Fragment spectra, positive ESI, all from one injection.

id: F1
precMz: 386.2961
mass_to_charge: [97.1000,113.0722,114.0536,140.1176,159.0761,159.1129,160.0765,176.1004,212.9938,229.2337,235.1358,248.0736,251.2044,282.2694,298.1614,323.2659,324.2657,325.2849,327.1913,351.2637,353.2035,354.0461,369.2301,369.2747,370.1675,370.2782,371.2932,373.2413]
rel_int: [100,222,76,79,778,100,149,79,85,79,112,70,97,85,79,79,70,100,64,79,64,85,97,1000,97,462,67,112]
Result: Ion C20H40N3O4+, likely [M+H]+ of C20H39N3O4; structure open. A better scan would help confirm this. Observed at 5.5 min.
Peak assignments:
- m/z 97.1000 C7H13+
- m/z 113.0722 C5H9N2O+
- m/z 114.0536 C5H8NO2+
- m/z 140.1176 C7H14N3+
- m/z 159.0761 C6H11N2O3+
- m/z 159.1129 C7H15N2O2+
- m/z 323.2659 C19H35N2O2+ (CH5NO2 lost)
- m/z 324.2657 C18H34N3O2+ (C2H6O2 lost)
- m/z 325.2849 C19H37N2O2+ (CH3NO2 lost)
- m/z 351.2637 C20H35N2O3+ (H2O + NH3 lost)
- m/z 369.2747 C20H37N2O4+ (NH3 lost)

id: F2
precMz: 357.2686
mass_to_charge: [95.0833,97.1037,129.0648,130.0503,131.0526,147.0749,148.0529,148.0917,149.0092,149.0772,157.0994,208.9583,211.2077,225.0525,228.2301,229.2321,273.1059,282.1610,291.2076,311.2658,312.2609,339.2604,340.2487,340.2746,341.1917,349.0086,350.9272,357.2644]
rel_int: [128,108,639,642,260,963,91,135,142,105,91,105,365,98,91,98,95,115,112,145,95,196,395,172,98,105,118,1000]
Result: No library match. No confident formula. Precursor loses H2O to 339.2604, CH2O2 to 311.2658. Low-mass fragments fit 147.0749 C5H11N2O3+. Observed at 5.6 min.

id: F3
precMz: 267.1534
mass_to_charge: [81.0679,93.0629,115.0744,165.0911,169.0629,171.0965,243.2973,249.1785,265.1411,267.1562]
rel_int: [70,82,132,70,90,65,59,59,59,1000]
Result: Tentatively Diethyl azelate, CCOC(=O)CCCCCCCC(=O)OCC (C13H24O4, [M+Na]+). This ion alone may not settle the call. Observed at 5.6 min.
Peak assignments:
- m/z 115.0744 C6H11O2+ (C7H13NaO2 lost)
- m/z 165.0911 C10H13O2+ (C3H11NaO2 lost)
- m/z 267.1562 C13H24NaO4+ (precursor)

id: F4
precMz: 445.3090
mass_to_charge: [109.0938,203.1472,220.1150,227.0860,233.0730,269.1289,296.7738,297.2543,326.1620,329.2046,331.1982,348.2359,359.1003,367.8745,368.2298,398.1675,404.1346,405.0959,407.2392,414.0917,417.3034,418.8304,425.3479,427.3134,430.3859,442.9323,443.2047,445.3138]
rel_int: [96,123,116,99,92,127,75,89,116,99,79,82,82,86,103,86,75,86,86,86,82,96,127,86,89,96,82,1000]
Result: Ion formula probably C22H46NaO7+. This ion alone may not settle the call. Observed at 5.7 min.

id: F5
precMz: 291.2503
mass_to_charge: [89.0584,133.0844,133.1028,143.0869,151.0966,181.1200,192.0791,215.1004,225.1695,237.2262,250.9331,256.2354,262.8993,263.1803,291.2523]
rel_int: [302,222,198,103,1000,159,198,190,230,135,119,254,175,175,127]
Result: Ion formula probably C16H35O4+. A better scan would help confirm this. Observed at 5.7 min.

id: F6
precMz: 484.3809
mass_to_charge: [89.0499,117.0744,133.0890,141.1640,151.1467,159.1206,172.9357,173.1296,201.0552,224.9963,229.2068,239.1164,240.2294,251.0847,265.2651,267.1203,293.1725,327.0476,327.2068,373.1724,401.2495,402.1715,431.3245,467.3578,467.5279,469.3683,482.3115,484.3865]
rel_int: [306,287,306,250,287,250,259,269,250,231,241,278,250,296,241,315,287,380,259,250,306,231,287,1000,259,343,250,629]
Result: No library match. No confident formula. Precursor loses NH3 to 467.3578. Low-mass fragments fit 141.1640 C10H21+. Observed at 5.7 min.

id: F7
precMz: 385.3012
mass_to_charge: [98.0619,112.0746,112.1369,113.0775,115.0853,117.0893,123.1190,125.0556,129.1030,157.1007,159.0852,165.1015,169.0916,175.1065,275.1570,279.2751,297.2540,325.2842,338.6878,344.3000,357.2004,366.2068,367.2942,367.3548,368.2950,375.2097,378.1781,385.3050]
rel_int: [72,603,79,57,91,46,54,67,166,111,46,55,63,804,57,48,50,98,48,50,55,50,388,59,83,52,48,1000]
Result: Ion formula probably C21H41N2O4+. A better scan would help confirm this. Observed at 5.8 min.
Ranked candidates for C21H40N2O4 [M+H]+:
- CCCCCCCCCCCCCC(=O)NC(CCCNC(C)=O)C(=O)O (in silico), p=5%
- CCCCCCCCCCCCCC(=O)NCCCC(NC(C)=O)C(=O)O (in silico), p=5%
- none of these, p=90%
Peak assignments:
- m/z 98.0619 C5H8NO+
- m/z 112.0746 C6H10NO+
- m/z 115.0853 C5H11N2O+
- m/z 117.0893 C6H13O2+
- m/z 125.0556 C2H9N2O4+
- m/z 129.1030 C6H13N2O+
- m/z 157.1007 C12H13+
- m/z 165.1015 C9H13N2O+
- m/z 175.1065 C7H15N2O3+
- m/z 297.2540 C17H33N2O2+ (C4H8O2 lost)
- m/z 325.2842 C19H37N2O2+ (C2H4O2 lost)
- m/z 367.2942 C21H39N2O3+ (H2O lost)
- m/z 385.3050 C21H41N2O4+ (precursor)

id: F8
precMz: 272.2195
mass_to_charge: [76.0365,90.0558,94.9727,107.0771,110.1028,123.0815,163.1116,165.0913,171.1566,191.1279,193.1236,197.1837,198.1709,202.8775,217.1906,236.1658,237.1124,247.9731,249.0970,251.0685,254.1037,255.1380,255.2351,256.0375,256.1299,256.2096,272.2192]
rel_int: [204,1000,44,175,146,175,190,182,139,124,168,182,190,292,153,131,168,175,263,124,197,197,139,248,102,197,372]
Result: Ion formula probably C15H30NO3+. A better scan would help confirm this. Some main peaks are unassigned, so the spectrum may be mixed. Observed at 5.8 min.

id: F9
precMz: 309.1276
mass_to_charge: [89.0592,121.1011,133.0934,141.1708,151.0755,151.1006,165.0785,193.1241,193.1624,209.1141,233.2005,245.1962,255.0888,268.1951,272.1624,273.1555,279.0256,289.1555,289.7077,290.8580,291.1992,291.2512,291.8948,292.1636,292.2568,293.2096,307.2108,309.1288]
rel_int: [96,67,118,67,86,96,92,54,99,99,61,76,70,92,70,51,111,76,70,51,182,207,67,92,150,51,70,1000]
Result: Ion formula probably C14H22NaO6+. This ion alone may not settle the call. Observed at 5.8 min.

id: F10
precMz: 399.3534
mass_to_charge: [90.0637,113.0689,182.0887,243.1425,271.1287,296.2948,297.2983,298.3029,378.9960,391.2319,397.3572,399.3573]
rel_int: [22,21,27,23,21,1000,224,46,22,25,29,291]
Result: Likely pendecamaine, CCCCCCCCCCCCCCCC(=O)NCCC[N+](C)(C)CC(=O)[O-] or a close isomer (C23H46N2O3, [M+H]+). A better scan would help confirm this. Observed at 5.8 min.
Ranked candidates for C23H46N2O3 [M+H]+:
- pendecamaine, CCCCCCCCCCCCCCCC(=O)NCCC[N+](C)(C)CC(=O)[O-], p=75%
- none of these, p=25%
Peak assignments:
- m/z 296.2948 C19H38NO+ (C4H9NO2 lost)
- m/z 399.3573 C23H47N2O3+ (precursor)

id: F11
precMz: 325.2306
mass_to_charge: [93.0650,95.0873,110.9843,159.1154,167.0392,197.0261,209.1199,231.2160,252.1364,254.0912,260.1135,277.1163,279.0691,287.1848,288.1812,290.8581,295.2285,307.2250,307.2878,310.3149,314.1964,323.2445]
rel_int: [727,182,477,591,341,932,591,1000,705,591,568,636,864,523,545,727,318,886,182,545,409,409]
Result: Ion formula probably C17H34NaO4+. This ion alone may not settle the call. Some main peaks are unassigned, so the spectrum may be mixed. Observed at 5.9 min.

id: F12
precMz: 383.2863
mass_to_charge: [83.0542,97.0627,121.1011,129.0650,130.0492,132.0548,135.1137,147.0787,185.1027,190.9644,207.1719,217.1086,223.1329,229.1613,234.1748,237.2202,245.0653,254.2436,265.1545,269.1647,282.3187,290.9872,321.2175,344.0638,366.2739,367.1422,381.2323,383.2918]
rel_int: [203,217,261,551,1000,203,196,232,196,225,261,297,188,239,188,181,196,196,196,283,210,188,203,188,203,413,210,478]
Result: Composition C21H39N2O4+; not identified further. A better scan would help confirm this. Observed at 5.9 min.

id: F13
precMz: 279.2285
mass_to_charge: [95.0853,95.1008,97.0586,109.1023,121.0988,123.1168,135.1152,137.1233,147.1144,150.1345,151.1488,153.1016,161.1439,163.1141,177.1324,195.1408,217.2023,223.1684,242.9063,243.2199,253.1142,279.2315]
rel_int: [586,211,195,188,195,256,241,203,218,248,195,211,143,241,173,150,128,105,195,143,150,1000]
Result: Composition C18H31O2+; not identified further. A better scan would help confirm this. Observed at 5.9 min.

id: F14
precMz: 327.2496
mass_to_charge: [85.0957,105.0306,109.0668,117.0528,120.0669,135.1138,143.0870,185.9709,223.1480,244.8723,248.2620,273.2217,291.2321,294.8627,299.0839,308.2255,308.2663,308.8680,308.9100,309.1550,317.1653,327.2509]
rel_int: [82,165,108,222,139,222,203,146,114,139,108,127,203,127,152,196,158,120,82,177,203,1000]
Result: Ion formula probably C19H35O4+. A better scan would help confirm this. Observed at 5.9 min.

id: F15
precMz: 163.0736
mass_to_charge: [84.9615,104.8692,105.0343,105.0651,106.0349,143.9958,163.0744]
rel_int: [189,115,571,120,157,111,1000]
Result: Composition C10H11O2+; not identified further. A better scan would help confirm this. Observed at 6.1 min.

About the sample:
Organism: Homo sapiens
MS platform: maXis
Material: skin swab, armpit
Method: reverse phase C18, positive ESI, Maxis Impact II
Time: Week 4
Clinical group: healthy
Data set: Lululemon clothes study
